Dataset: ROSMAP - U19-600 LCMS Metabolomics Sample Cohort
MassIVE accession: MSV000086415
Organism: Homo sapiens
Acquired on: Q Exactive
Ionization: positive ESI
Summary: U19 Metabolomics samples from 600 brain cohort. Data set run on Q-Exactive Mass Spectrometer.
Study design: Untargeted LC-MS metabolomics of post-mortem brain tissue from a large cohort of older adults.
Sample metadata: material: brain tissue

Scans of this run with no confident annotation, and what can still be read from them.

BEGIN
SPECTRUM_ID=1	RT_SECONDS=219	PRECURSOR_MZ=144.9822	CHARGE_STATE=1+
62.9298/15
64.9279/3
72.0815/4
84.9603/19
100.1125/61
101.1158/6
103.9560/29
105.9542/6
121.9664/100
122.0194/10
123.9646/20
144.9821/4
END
Reads as inorganic or metal-containing ion.

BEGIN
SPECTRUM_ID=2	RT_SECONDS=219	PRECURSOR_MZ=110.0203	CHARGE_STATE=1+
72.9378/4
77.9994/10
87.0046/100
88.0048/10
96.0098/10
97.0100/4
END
Reads as magnesium adduct ion (MgC2H4N3O+). A better scan would help confirm this.

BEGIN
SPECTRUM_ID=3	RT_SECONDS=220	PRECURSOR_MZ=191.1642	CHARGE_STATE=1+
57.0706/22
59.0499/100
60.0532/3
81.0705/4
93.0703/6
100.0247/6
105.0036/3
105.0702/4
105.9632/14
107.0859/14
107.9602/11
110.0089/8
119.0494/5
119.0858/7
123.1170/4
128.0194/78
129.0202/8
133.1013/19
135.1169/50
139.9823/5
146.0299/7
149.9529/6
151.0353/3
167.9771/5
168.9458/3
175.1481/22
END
Likely formula C10H22O3 ([M+H]+, ion C10H23O3+).

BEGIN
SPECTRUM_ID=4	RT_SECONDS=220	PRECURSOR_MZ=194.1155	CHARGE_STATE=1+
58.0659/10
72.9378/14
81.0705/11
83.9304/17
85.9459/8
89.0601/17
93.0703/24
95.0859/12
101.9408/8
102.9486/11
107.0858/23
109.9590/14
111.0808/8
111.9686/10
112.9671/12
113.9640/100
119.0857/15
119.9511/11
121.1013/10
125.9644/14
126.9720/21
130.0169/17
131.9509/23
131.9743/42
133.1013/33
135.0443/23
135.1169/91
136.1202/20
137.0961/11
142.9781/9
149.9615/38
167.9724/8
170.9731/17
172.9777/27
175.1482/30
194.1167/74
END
Reads as inorganic or metal-containing ion. A better scan would help confirm this.

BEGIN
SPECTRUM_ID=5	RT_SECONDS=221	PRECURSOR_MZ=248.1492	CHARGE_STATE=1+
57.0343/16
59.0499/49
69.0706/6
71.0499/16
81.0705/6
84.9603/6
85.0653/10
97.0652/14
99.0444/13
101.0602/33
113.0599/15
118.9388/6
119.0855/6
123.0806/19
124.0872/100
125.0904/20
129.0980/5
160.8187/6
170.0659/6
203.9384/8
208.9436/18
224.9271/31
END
Tentative composition C12H26NS2+. This spectrum alone may not be enough to confirm it. Much of the strong signal is not assigned to this ion.

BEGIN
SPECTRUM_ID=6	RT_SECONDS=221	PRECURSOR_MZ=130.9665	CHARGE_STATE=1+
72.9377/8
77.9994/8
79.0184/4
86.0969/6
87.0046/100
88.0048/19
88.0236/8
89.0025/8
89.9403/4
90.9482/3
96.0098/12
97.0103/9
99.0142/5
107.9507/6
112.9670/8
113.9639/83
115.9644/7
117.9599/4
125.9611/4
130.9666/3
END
Reads as iron adduct ion (FeC2H5NO2+). A better scan would help confirm this.

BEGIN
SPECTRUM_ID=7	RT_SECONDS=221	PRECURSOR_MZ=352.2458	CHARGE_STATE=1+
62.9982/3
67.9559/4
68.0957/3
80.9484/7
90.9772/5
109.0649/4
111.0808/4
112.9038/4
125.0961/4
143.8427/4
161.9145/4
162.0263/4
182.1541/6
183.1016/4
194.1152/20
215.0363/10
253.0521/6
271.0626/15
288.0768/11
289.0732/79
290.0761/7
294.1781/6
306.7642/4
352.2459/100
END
Tentative composition C18H35NNaO4+. This ion alone may not settle the call.

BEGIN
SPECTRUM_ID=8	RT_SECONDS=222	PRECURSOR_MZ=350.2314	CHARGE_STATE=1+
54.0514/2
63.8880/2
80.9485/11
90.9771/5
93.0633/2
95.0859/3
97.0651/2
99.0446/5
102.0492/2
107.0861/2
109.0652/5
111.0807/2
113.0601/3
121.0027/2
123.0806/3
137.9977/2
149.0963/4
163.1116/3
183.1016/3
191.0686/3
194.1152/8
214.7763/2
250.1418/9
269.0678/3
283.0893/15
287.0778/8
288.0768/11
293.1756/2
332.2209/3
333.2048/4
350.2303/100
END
Tentative composition C18H33NNaO4+. A better scan would help confirm this.

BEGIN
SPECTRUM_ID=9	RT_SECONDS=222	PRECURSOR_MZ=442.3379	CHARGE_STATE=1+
57.0343/7 = C3H5O+
59.0499/100 = C3H7O+
60.0532/3
89.0603/5 = C4H9O2+ from *COC(C)CO
91.8882/3
99.0446/4 = C5H7O2+
99.0810/4
109.0653/3
115.0757/4 = C6H11O2+
117.0913/27 = C6H13O2+
121.0754/4
125.0964/3
175.1325/10 = C9H19O3+
233.1748/4 = C12H25O4+
END
[M+NH4]+ of C21H44O8, probably PPG (7), CC(O)COC(C)COC(C)COC(C)COC(C)COC(C)COC(C)CO.
Possible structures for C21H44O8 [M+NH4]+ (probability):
PPG (7), CC(O)COC(C)COC(C)COC(C)COC(C)COC(C)COC(C)CO 0.83
CC(O)COCC(C)OCC(C)OCC(C)OCC(C)OCC(C)OCC(C)O 0.03
something else 0.14

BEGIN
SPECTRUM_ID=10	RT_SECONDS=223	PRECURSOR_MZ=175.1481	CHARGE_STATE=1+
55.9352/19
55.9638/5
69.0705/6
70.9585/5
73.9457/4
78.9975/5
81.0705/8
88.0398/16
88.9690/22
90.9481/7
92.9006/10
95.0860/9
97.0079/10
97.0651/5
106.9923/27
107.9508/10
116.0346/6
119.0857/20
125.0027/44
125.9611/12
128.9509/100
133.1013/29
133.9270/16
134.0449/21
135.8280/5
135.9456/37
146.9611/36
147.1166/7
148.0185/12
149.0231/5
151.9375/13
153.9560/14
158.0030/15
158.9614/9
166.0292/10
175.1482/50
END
Tentative composition C13H19+. A better scan would help confirm this. Much of the strong signal is not assigned to this ion.

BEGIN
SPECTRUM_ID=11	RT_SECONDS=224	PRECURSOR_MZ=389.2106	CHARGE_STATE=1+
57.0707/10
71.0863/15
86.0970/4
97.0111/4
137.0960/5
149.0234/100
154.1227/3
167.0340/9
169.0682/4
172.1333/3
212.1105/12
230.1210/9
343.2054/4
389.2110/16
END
Ranked ion formulas (unconfirmed): C18H33N2O5S+ (score 0.64, explains 83%); C26H29O3+ (score 0.36, explains 37%). Top candidate: [M+H]+ of C18H32N2O5S. Under C18H33N2O5S+: fragment formulas: 230.1210 C11H20NO2S+, 212.1105 C11H18NOS+, 167.0340 C8H7O4+, 149.0234 C8H5O3+, 137.0960 C9H13O+, 71.0863 C5H11+, 57.0707 C4H9+. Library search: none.

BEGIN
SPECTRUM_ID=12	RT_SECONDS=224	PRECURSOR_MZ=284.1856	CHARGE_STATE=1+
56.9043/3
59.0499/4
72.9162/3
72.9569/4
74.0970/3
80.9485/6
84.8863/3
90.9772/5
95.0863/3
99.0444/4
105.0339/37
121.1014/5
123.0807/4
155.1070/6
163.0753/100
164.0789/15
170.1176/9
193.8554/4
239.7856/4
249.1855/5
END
Likely formula C15H22O4 ([M+NH4]+, ion C15H26NO4+). Much of the strong signal is not assigned to this ion.

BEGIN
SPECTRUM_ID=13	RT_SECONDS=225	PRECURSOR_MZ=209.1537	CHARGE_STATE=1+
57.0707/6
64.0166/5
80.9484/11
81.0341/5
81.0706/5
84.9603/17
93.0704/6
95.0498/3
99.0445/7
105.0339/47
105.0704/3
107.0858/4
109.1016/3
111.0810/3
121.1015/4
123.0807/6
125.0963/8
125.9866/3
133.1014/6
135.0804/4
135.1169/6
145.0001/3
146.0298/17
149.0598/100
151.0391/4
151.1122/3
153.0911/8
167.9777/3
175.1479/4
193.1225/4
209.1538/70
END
Tentative composition C13H21O2+. Much of the strong signal is not assigned to this ion.

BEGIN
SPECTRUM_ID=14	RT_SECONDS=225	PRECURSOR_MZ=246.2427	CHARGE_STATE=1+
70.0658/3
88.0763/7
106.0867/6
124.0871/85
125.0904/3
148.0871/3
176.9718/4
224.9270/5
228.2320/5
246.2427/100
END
Composition C14H32NO2+; not identified further.

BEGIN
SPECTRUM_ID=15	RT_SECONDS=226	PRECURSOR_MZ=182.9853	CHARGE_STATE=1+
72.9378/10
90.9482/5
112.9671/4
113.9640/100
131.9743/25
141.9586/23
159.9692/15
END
Reads as inorganic or metal-containing ion.

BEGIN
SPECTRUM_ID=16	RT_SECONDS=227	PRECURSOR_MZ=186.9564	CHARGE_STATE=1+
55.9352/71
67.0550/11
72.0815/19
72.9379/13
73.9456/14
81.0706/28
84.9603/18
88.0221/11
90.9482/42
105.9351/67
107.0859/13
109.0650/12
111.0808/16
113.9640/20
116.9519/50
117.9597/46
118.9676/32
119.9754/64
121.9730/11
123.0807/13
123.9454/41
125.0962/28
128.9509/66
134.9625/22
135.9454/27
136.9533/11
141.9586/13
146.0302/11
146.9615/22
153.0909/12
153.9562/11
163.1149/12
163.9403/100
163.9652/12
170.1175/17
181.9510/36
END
Reads as inorganic or metal-containing ion.
